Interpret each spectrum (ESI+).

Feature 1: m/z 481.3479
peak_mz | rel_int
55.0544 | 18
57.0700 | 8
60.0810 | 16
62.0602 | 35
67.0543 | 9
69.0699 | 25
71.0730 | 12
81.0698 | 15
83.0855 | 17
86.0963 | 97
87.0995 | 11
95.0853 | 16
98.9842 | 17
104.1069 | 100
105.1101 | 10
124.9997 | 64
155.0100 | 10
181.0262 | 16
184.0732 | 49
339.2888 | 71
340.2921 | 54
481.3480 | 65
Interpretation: A weak lead: LPC O-16:1, C24H50NO6P, [M+H]+. What was isolated is the M+1 isotope of that ion. Confidence 0.68. Retention time: 468 s.

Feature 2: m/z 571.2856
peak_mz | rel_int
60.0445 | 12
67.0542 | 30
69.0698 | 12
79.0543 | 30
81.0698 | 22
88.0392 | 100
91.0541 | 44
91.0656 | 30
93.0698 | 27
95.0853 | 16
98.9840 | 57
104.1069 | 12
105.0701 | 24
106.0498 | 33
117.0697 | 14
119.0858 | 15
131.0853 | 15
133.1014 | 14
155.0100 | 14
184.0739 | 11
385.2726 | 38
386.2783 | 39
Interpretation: A weak lead: LPS 22:6, C28H44NO9P, [M+H]+. What was isolated is the M+1 isotope of that ion. Confidence 0.56. Retention time: 468 s.

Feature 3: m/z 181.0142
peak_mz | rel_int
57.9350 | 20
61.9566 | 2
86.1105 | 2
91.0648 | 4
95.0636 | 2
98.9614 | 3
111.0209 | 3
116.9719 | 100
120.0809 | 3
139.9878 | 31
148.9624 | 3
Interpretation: Reads as inorganic or metal-containing ion. Confidence 0.80. Retention time: 469 s.

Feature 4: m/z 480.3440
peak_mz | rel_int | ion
55.0544 | 14 | C4H7+
60.0809 | 8 | C3H10N+
62.0602 | 31 | C2H8NO+
67.0543 | 10 | C5H7+
69.0699 | 19 | C5H9+
71.0729 | 7 | 
81.0698 | 10 | C6H9+
83.0854 | 13 | C6H11+
86.0964 | 52 | C5H12N+
95.0855 | 12 | C7H11+
97.1011 | 8 | C7H13+
98.9843 | 12 | H4O4P+
104.1069 | 45 | C5H14NO+
109.1012 | 7 | C8H13+
124.9998 | 35 | C2H6O4P+
155.0099 | 7 | C3H8O5P+
181.0253 | 10 | C5H10O5P+
184.0732 | 26 | C5H15NO4P+
308.2950 | 9 | C20H38NO+
339.2886 | 100 | C21H39O3+
462.2990 | 7 | 
480.3446 | 85 | C24H51NO6P+ precursor
Interpretation: Probably LPC O-16:1, C24H50NO6P, as [M+H]+. Confidence 0.85. Retention time: 469 s.

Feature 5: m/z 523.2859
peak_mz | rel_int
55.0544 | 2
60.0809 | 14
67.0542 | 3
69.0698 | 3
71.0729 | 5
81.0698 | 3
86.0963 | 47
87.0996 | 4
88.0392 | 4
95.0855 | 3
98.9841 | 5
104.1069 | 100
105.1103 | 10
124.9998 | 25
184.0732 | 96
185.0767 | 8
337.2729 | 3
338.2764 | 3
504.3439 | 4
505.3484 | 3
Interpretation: Probably LPS 18:2, C24H44NO9P, as [M+H]+. What was isolated is the M+1 isotope of that ion. Confidence 0.78. Retention time: 470 s.

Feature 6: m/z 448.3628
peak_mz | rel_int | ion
55.0545 | 21 | C4H7+
57.0337 | 33 | C3H5O+
67.0543 | 60 | C5H7+
69.0698 | 39 | C5H9+
75.0440 | 31 | C3H7O2+
79.0542 | 16 | C6H7+
81.0699 | 83 | C6H9+
83.0855 | 30 | C6H11+
91.0672 | 19 | 
93.0698 | 34 | C7H9+
95.0854 | 100 | C7H11+
97.1012 | 27 | C7H13+
109.1013 | 49 | C8H13+
110.0815 | 22 | 
121.1011 | 43 | C9H13+
123.1169 | 19 | C9H15+
135.1166 | 47 | C10H15+
149.1326 | 15 | C11H17+
151.1473 | 21 | C11H19+
165.1639 | 13 | C12H21+
247.2414 | 56 | 
339.2892 | 58 | C21H39O3+
Interpretation: Tentatively Diglyceryl monooleate, CCCCCCCCC=CCCCCCCCC(=O)OCC(O)COCC(O)CO or a related isomer (C24H46O6, [M+NH4]+). Likely class: Glycerolipids. Confidence 0.51. Retention time: 471 s.
Candidates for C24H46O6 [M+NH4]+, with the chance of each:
Diglyceryl monooleate, CCCCCCCCC=CCCCCCCCC(=O)OCC(O)COCC(O)CO 28%
[2-(2,3-dihydroxypropoxy)-3-hydroxypropyl] octadec-9-enoate, CCCCCCCCC=CCCCCCCCC(=O)OCC(CO)OCC(O)CO 9%
CCCCCCCCC=CCCCCCCCC(=O)OC(CO)COCC(O)CO 6%
not listed 57%

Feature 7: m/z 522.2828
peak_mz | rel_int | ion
55.0545 | 16 | C4H7+
60.0446 | 14 | C2H6NO+
60.0810 | 15 | C3H10N+
67.0543 | 38 | C5H7+
69.0699 | 21 | C5H9+
79.0540 | 10 | C6H7+
81.0697 | 35 | C6H9+
83.0855 | 9 | C6H11+
86.0963 | 51 | C5H12N+
88.0392 | 67 | C3H6NO2+
93.0697 | 14 | C7H9+
95.0854 | 35 | C7H11+
98.9840 | 36 | H4O4P+
104.1069 | 96 | C5H14NO+
106.0498 | 28 | C3H8NO3+
109.1012 | 12 | C8H13+
124.9997 | 25 | C2H6O4P+
155.0104 | 14 | C3H8O5P+
184.0732 | 100 | C5H15NO4P+
263.2365 | 18 | C18H31O+
337.2730 | 86 | C21H37O3+
504.3439 | 10 | 
Interpretation: Probably LPS 18:2, C24H44NO9P, as [M+H]+. This scan alone may not settle the call. Confidence 0.79. Retention time: 472 s.

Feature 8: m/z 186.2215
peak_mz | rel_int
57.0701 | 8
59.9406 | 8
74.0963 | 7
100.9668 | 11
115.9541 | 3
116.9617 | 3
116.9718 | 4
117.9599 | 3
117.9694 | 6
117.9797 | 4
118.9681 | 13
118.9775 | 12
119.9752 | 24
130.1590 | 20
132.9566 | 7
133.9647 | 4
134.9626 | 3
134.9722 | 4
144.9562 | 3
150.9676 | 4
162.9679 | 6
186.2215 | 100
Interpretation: Ion formula C12H28N+; adduct and structure open. Retention time: 476 s.

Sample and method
Organism or sample type: Mus musculus
Mass spectrometer: Q Exactive
Preparation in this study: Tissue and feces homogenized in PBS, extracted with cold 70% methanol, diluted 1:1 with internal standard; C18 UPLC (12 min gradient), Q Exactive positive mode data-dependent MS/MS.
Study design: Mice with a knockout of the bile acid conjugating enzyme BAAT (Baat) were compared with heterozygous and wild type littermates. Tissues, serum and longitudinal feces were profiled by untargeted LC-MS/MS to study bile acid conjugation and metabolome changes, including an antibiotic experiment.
Material: jejunum
Extract: 70% methanol
Genotype: Baat knockout
Study: BAAT knockout mouse metabolome
